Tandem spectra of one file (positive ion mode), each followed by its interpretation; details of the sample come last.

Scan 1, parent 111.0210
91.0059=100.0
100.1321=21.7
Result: Ion formula probably C2H8O3P+. This scan alone may not settle the call. RT 525 s.

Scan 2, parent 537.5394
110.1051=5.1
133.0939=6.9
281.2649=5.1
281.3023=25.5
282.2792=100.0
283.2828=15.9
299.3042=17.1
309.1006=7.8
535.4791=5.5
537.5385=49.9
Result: [M+H]+ of C34H68N2O2; a weak lead is N-[2-(hexadecanoylamino)ethyl]hexadecanamide, CCCCCCCCCCCCCCCC(=O)NCCNC(=O)CCCCCCCCCCCCCCC or something close to it. Likely class: Fatty Acyls. This scan alone may not settle the call. Estimated probability 0.59. RT 530 s.
Fragment ions: m/z 537.5385 C34H69N2O2+ (precursor); m/z 299.3042 C18H39N2O+; m/z 282.2792 C18H36NO+
Candidates for C34H68N2O2 [M+H]+, with the chance of each: N-[2-(hexadecanoylamino)ethyl]hexadecanamide, CCCCCCCCCCCCCCCC(=O)NCCNC(=O)CCCCCCCCCCCCCCC 0.59; other 0.41

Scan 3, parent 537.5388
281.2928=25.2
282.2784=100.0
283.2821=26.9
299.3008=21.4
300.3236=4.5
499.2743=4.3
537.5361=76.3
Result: [M+H]+ of C34H68N2O2; a weak lead is N-[2-(hexadecanoylamino)ethyl]hexadecanamide, CCCCCCCCCCCCCCCC(=O)NCCNC(=O)CCCCCCCCCCCCCCC or something close to it. Likely class: Fatty Acyls. This scan alone may not settle the call. Estimated probability 0.59. RT 532 s.
Fragment ions: m/z 537.5361 C34H69N2O2+ (precursor); m/z 300.3236 C19H42NO+; m/z 282.2784 C18H36NO+; m/z 281.2928 C18H37N2+
Candidates for C34H68N2O2 [M+H]+, with the chance of each: N-[2-(hexadecanoylamino)ethyl]hexadecanamide, CCCCCCCCCCCCCCCC(=O)NCCNC(=O)CCCCCCCCCCCCCCC 0.59; other 0.41

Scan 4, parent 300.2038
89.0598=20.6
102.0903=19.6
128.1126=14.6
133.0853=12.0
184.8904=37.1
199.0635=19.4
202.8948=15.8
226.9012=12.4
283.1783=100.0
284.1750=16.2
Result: Likely Hexaethylene glycol, OCCOCCOCCOCCOCCOCCO (C12H26O7, [M+NH4]+). This scan alone may not settle the call. Estimated probability 0.76. RT 532 s.
Fragment ions: m/z 283.1783 C12H27O7+ (loss of NH3); m/z 133.0853 C6H13O3+ (loss of C6H17NO4); m/z 89.0598 C4H9O2+
Candidates for C12H26O7 [M+NH4]+, with the chance of each: Hexaethylene glycol, OCCOCCOCCOCCOCCOCCO 0.76; other 0.24

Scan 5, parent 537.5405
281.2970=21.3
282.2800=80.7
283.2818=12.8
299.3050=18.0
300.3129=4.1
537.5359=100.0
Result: [M+H]+ of C34H68N2O2; a weak lead is N-[2-(hexadecanoylamino)ethyl]hexadecanamide, CCCCCCCCCCCCCCCC(=O)NCCNC(=O)CCCCCCCCCCCCCCC or something close to it. Estimated probability 0.68. RT 534 s.
Fragment ions: m/z 537.5359 C34H69N2O2+ (precursor); m/z 299.3050 C18H39N2O+; m/z 282.2800 C18H36NO+; m/z 281.2970 C18H37N2+
Candidates for C34H68N2O2 [M+H]+, with the chance of each: N-[2-(hexadecanoylamino)ethyl]hexadecanamide, CCCCCCCCCCCCCCCC(=O)NCCNC(=O)CCCCCCCCCCCCCCC 0.68; other 0.32

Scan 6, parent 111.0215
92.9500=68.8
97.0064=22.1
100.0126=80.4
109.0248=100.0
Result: Ion formula probably C2H8O3P+. This scan alone may not settle the call. RT 537 s.

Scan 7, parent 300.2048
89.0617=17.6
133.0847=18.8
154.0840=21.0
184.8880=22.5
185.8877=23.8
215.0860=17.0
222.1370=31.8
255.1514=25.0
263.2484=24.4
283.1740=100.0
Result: Ion formula probably C12H30NO7+. This scan alone may not settle the call. Some main peaks are unassigned, so the spectrum may be mixed. RT 545 s.

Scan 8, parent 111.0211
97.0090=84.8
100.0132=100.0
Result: Ion formula probably C2H8O3P+. This scan alone may not settle the call. RT 545 s.

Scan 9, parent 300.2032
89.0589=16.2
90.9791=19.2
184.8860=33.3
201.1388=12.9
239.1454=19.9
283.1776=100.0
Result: Likely Hexaethylene glycol, OCCOCCOCCOCCOCCOCCO (C12H26O7, [M+NH4]+). This scan alone may not settle the call. Estimated probability 0.75. RT 550 s.
Fragment ions: m/z 283.1776 C12H27O7+ (loss of NH3); m/z 89.0589 C4H9O2+
Candidates for C12H26O7 [M+NH4]+, with the chance of each: Hexaethylene glycol, OCCOCCOCCOCCOCCOCCO 0.75; other 0.25

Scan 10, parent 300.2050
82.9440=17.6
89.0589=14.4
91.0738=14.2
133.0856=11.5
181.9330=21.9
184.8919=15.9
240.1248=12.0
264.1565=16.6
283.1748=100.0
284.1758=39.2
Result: Tentatively Hexaethylene glycol, OCCOCCOCCOCCOCCOCCO (C12H26O7, [M+NH4]+). This scan alone may not settle the call. Estimated probability 0.62. RT 552 s.
Fragment ions: m/z 283.1748 C12H27O7+ (loss of NH3); m/z 133.0856 C6H13O3+ (loss of C6H17NO4); m/z 91.0738 C4H11O2+; m/z 89.0589 C4H9O2+
Candidates for C12H26O7 [M+NH4]+, with the chance of each: Hexaethylene glycol, OCCOCCOCCOCCOCCOCCO 0.62; other 0.38

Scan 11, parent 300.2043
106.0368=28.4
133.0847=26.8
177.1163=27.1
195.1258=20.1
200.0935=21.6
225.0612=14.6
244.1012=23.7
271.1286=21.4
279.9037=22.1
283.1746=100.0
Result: Ion formula probably C12H30NO7+. This scan alone may not settle the call. Some main peaks are unassigned, so the spectrum may be mixed. RT 553 s.

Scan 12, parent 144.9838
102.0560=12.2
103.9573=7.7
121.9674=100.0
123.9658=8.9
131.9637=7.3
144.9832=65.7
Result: Ion formula C5H2N2NaS+; adduct and structure open. This scan alone may not settle the call. Some main peaks are unassigned, so the spectrum may be mixed. RT 557 s.

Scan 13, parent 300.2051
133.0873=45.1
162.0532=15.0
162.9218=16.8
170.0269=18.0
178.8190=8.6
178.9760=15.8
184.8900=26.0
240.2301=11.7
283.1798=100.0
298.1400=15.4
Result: Mass differences fit NH3 to 283.1798. Formula: undetermined. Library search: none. RT 557 s.

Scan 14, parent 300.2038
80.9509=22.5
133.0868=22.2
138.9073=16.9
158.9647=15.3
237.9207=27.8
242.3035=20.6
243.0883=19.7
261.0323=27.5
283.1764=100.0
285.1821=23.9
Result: Ion formula probably C12H30NO7+. This scan alone may not settle the call. Some main peaks are unassigned, so the spectrum may be mixed. RT 559 s.

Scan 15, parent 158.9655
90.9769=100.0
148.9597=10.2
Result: Probably not a sample metabolite as such: salt cluster ion, C2H2O4Na3+. This scan alone may not settle the call. Estimated probability 0.95. RT 560 s.

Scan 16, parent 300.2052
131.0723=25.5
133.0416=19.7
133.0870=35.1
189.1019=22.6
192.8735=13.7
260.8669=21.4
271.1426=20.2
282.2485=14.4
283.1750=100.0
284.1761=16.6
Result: Ion formula probably C12H30NO7+. This scan alone may not settle the call. Estimated probability 0.79. RT 560 s.
Fragment ions: m/z 283.1750 C12H27O7+ (loss of NH3); m/z 133.0870 C6H13O3+ (loss of C6H17NO4)

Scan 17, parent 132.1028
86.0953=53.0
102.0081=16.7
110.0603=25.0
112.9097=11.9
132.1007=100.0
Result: C6H14NO2+; most likely C6H13NO2 as [M+H]+. No structure assigned. RT 563 s.

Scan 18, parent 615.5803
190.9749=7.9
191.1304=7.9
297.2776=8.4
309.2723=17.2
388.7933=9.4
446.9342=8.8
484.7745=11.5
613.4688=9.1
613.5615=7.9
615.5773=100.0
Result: Ion formula C38H76N2NaO2+; adduct and structure open. Another ion of the same compound would help confirm this. RT 567 s.

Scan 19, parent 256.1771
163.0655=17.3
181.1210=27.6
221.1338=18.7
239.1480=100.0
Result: Likely pentaethylene glycol, OCCOCCOCCOCCOCCO (C10H22O6, [M+NH4]+). This scan alone may not settle the call. Estimated probability 0.71. RT 571 s.
Fragment ions: m/z 239.1480 C10H23O6+ (loss of NH3)
Candidates for C10H22O6 [M+NH4]+, with the chance of each: pentaethylene glycol, OCCOCCOCCOCCOCCO 0.71; other 0.29

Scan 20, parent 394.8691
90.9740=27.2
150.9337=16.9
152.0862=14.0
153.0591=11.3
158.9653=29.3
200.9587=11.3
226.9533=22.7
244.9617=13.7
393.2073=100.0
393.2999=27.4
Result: Likely inorganic or metal-containing ion. Estimated probability 0.80. RT 576 s.

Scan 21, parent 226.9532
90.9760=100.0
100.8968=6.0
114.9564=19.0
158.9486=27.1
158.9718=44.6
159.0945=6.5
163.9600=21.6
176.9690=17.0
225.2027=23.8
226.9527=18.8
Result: Likely inorganic or metal-containing ion. This scan alone may not settle the call. Estimated probability 0.77. RT 577 s.

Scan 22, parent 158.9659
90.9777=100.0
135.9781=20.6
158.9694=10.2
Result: Likely inorganic or metal-containing ion. Estimated probability 0.80. RT 577 s.

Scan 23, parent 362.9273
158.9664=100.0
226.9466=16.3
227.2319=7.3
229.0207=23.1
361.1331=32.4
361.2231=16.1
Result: Likely inorganic or metal-containing ion. This scan alone may not settle the call. Estimated probability 0.72. RT 577 s.

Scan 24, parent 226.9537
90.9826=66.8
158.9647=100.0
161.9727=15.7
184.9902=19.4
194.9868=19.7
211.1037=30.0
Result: Likely inorganic or metal-containing ion. This scan alone may not settle the call. Estimated probability 0.78. RT 579 s.

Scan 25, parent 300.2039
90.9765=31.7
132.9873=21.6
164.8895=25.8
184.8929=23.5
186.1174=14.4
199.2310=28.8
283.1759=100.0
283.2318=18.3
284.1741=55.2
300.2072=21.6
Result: Ion formula probably C12H30NO7+. This scan alone may not settle the call. Some main peaks are unassigned, so the spectrum may be mixed. RT 579 s.

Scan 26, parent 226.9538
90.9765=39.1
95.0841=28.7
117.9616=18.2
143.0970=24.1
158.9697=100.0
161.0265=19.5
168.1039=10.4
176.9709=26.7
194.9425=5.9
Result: Probably not a sample metabolite as such: salt cluster ion, C3HO4F3Na3+. This scan alone may not settle the call. Estimated probability 0.94. RT 580 s.

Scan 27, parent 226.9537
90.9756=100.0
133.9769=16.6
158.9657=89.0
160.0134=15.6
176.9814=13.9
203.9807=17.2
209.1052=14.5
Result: Probably not a sample metabolite as such: salt cluster ion, C3HO4F3Na3+. This scan alone may not settle the call. Estimated probability 0.93. RT 581 s.

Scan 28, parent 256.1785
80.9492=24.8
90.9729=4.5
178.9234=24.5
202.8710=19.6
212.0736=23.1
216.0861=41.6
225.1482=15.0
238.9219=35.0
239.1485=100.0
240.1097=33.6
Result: Ion formula probably C10H26NO6+. This scan alone may not settle the call. Some main peaks are unassigned, so the spectrum may be mixed. RT 582 s.

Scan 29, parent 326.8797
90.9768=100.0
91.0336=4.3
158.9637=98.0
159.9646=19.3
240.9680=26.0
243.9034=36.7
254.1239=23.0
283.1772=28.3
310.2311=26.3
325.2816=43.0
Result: Likely inorganic or metal-containing ion. This scan alone may not settle the call. Estimated probability 0.76. RT 585 s.

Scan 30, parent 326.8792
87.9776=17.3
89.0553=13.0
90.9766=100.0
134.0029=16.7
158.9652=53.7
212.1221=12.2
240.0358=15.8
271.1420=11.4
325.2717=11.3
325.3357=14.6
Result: Likely inorganic or metal-containing ion. This scan alone may not settle the call. Estimated probability 0.77. RT 587 s.

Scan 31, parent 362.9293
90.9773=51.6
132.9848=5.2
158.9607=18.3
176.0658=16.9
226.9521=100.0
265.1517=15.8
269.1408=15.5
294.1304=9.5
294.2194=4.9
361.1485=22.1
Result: Likely inorganic or metal-containing ion. Estimated probability 0.80. RT 588 s.

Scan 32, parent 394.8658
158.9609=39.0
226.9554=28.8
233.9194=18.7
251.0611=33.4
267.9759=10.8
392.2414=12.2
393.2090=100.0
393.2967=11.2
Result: Probably not a sample metabolite as such: salt cluster ion, C3H7O8Cl2Na5K+. This scan alone may not settle the call. Estimated probability 0.93. RT 589 s.

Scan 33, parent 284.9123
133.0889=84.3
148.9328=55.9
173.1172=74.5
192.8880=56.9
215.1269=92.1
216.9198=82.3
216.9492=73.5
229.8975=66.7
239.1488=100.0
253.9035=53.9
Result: Likely inorganic or metal-containing ion. This scan alone may not settle the call. Estimated probability 0.55. RT 589 s.

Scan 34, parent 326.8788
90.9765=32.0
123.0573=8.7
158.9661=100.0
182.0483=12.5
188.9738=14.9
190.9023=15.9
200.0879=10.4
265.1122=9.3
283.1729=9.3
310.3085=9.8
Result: Likely inorganic or metal-containing ion. This scan alone may not settle the call. Estimated probability 0.70. RT 589 s.

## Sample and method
Organism or sample type: Homo sapiens
MS platform: maXis
Study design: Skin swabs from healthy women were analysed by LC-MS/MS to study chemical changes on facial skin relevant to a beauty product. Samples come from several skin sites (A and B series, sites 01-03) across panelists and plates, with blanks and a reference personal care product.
Method: C18 reverse phase, ESI positive, maXis
Extract: ethanol-water 1:1
Clinical group: healthy
Material: facial skin swab
Dataset: Shiseido skin samples
Accession: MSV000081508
